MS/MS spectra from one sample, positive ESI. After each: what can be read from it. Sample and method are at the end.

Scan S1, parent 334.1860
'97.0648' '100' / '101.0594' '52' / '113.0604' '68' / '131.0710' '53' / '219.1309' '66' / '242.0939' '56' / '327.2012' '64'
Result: Best ion formula, uncertain: C15H28NO7+. A better scan would help confirm this. It comes off at 8.4 min. Energy setting: 30.
Peaks:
- 97.0648: C6H9O+
- 101.0594: C5H9O2+
- 113.0604: C6H9O2+
- 131.0710: C6H11O3+

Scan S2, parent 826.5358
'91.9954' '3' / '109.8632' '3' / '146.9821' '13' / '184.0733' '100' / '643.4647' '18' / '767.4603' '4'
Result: Ion formula C46H78NNaO8P+; adduct and structure open. Class: Glycerophospholipids. A better scan would help confirm this. It comes off at 8.4 min. Energy setting: 30.
Peaks:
- 146.9821: C2H5NaO4P+

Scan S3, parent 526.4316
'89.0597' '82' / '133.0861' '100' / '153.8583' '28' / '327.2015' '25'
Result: Best ion formula, uncertain: C27H60NO8+. Class: Organooxygen compounds. It comes off at 8.4 min. Energy setting: 30.
Peaks:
- 327.2015: C14H31O8+ (C13H29N lost)

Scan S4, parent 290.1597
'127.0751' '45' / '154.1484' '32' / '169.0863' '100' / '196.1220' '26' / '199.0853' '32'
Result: Ion C13H24NO6+, likely [M+NH4]+ of C13H20O6; structure open. A better scan would help confirm this. It comes off at 8.4 min. Energy setting: 30.
Peaks:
- 127.0751: C7H11O2+ (C6H13NO4 lost)
- 169.0863: C9H13O3+ (C4H11NO3 lost)

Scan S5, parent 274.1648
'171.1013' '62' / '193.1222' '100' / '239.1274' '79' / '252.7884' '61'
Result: Best ion formula, uncertain: C13H24NO5+. It comes off at 8.4 min. Energy setting: 30.
Peaks:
- 171.1013: C9H15O3+ (C4H9NO2 lost)
- 193.1222: C12H17O2+ (CH7NO3 lost)
- 239.1274: C13H19O4+ (H2O + NH3 lost)

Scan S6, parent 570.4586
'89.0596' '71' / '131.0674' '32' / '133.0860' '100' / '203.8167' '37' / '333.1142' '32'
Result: Ion C29H64NO9+, likely [M+NH4]+ of C29H60O9; structure open. Class: Organooxygen compounds. A better scan would help confirm this. It comes off at 8.5 min. Energy setting: 30.
Peaks:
- 89.0596: C4H9O2+
- 133.0860: C6H13O3+
Possible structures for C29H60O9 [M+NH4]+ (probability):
- CCCCCCCCCCCCCOCCOCCOCCOCCOCCOCCOCCOCCO: 0.29
- CC(C)CCCCCCCCCCOCCOCCOCCOCCOCCOCCOCCOCCO: 0.04
- CCCCCCCCCCCCOCC(C)OCCOCCOCCOCCOCCOCCOCCO: 0.03
- something else: 0.64

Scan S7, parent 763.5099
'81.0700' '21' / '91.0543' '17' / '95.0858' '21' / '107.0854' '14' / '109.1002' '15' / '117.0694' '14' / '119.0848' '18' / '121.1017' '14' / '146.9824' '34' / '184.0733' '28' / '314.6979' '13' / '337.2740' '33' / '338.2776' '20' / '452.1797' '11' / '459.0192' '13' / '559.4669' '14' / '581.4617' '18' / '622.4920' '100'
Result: Best ion formula, uncertain: C43H73NO8P+. What was isolated is the M+1 isotope of that ion. It comes off at 8.5 min. Energy setting: 30.

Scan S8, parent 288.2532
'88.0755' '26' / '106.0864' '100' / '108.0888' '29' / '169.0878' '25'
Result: Ion C16H34NO3+, likely [M+H]+ of C16H33NO3; structure open. It comes off at 8.5 min. Energy setting: 30.
Peaks:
- 88.0755: C4H10NO+
- 106.0864: C4H12NO2+ (C12H22O lost)
Possible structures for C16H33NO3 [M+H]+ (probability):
- Lauryl diethanolamide, CCCCCCCCCCCC(=O)N(CCO)CCO: 0.32
- something else: 0.68

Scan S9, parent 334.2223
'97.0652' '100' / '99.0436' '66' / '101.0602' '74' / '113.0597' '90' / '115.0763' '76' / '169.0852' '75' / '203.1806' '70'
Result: Ion C16H32NO6+, likely [M+NH4]+ of C16H28O6; structure open. The spectrum may be mixed. It comes off at 8.5 min. Energy setting: 30.
Peaks:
- 97.0652: C6H9O+
- 99.0436: C5H7O2+
- 101.0602: C5H9O2+
- 113.0597: C6H9O2+
- 169.0852: C9H13O3+ (C7H19NO3 lost)

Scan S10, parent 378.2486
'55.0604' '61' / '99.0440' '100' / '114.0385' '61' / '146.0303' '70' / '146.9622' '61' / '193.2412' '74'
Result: Ion formula C18H36NO7+; adduct and structure open. A better scan would help confirm this. The spectrum may be mixed. It comes off at 8.5 min. Energy setting: 30.

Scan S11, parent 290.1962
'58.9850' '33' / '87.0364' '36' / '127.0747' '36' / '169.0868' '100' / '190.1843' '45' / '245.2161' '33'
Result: Best ion formula, uncertain: C14H28NO5+. A better scan would help confirm this. Much of the strong signal is not assigned to this ion. The spectrum may be mixed. It comes off at 8.5 min. Energy setting: 30.

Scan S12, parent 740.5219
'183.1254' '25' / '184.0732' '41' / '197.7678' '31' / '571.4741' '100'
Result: Best ion formula, uncertain: C41H75NO8P+. Class: Glycerophospholipids. It comes off at 8.5 min. Energy setting: 30.
Peaks:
- 184.0732: C5H15NO4P+
- 571.4741: C40H61NO+•

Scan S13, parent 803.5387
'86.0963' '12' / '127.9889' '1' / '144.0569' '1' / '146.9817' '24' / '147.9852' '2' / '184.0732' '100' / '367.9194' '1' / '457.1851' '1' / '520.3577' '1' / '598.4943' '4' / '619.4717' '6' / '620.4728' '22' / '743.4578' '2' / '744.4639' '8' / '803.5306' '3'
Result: Ion formula C44H78NNaO8P+; adduct and structure open. Class: Glycerophospholipids. What was isolated is the M+1 isotope of that ion. It comes off at 8.5 min. Energy setting: 30.

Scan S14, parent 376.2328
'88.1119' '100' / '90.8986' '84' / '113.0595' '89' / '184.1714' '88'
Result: Best ion formula, uncertain: C18H34NO7+. A better scan would help confirm this. It comes off at 8.5 min. Energy setting: 30.
Peaks:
- 88.1119: C5H14N+
- 113.0595: C6H9O2+

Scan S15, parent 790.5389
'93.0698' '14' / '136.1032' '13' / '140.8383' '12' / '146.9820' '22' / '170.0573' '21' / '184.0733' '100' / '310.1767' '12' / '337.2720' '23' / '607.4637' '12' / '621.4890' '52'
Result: Ion C45H77NO8P+, likely [M+H]+ of C45H76NO8P; structure open. Class: Glycerophospholipids. It comes off at 8.5 min. Energy setting: 30.
Peaks:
- 93.0698: C7H9+
- 170.0573: C4H13NO4P+
- 184.0733: C5H15NO4P+
- 310.1767: C13H29NO5P+
- 621.4890: C44H63NO+•
Possible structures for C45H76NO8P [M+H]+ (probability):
- CCC=CCC=CCC=CCC=CCC=CCCCC(=O)OCC(COP(=O)(O)OCCN(C)C)OC(=O)CCCCCCCC=CCC=CCCCCC: 0.20
- CCC=CCC=CCC=CCC=CCC=CCCCC(=O)OC(COC(=O)CCCCCCCC=CCC=CCCCCC)COP(=O)(O)OCCN(C)C: 0.18
- something else: 0.62

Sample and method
Instrument: Thermo Orbitrap ID-X Tribrid
Run type: pooled QC
Method: positive mode lipidomics, C18
Sample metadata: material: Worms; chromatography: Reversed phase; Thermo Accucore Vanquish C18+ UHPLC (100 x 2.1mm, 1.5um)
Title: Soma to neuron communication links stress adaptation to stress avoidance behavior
